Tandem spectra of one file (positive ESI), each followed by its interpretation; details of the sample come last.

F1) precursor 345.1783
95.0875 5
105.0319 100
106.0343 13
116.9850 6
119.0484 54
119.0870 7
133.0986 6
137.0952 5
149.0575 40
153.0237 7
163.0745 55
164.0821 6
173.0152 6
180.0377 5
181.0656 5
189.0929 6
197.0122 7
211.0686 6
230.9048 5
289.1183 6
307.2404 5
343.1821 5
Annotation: Best ion formula, uncertain: C15H31NaO5P+. Another ion of the same compound would help confirm this. Observed at 6.8 min.

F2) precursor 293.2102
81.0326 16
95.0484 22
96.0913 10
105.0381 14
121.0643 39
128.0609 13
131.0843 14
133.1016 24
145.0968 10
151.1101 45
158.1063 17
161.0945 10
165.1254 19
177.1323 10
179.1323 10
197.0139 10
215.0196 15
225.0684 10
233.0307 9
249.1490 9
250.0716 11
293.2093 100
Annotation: Assigned ions: 133.1016 C10H13+, 121.0643 C8H9O+, 95.0484 C6H7O+, 81.0326 C5H5O+. Best ion formula, uncertain: C18H29O3+. Observed at 6.6 min.

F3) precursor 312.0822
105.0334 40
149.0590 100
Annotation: Ranked ion formulas (unconfirmed): C15H13F3NO3+ 0.15. Observed at 6.6 min.

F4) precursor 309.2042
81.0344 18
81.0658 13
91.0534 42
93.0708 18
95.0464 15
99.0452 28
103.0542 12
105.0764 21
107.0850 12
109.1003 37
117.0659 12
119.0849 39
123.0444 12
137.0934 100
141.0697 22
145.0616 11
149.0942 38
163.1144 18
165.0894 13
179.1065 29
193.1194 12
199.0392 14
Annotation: Fragments: 179.1065 C11H15O2+, 119.0849 C9H11+, 109.1003 C8H13+, 91.0534 C7H7+. Best ion formula, uncertain: C18H29O4+. Much of the strong signal is not assigned to this ion. Observed at 6.2 min.

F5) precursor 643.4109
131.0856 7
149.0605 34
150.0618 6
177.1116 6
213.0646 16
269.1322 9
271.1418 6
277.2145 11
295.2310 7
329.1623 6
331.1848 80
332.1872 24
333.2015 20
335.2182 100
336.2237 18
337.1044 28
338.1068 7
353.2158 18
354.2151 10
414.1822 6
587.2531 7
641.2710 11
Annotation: By mass alone: 131.0856 C10H11+. Observed at 6.3 min.

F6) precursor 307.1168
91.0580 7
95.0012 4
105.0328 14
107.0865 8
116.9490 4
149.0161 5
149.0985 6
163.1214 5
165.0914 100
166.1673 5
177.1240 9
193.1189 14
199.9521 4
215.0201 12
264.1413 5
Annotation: Peaks explained: 165.0914 C10H13O2+, 105.0328 C7H5O+. Best ion formula, uncertain: C16H19O6+. Observed at 6.8 min.

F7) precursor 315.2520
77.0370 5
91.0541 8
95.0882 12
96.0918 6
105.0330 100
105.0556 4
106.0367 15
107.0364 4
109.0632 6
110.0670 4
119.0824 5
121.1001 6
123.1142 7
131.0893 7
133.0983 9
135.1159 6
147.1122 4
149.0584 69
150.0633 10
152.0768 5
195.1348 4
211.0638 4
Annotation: Fragment formulas: 105.0330 C7H5O+, 91.0541 C7H7+. Best ion formula, uncertain: C18H35O4+. Observed at 6.1 min.

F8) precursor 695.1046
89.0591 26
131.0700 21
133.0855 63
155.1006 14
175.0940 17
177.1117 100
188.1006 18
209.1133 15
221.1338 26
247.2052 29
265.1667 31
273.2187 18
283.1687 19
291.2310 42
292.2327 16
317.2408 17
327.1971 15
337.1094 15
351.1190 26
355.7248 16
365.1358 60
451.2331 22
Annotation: By mass alone: 133.0855 C6H13O3+, 131.0700 C6H11O3+, 89.0591 C4H9O2+. Observed at 6.8 min.

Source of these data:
Organism: Homo sapiens
Instrument: maXis
Study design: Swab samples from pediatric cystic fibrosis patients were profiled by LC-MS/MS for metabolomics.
Run details: method: maXis LC-MS/MS; clinical group: pediatric cystic fibrosis
Title: Pediatric CF samples
Tags: Cystic fibrosis, pediatric
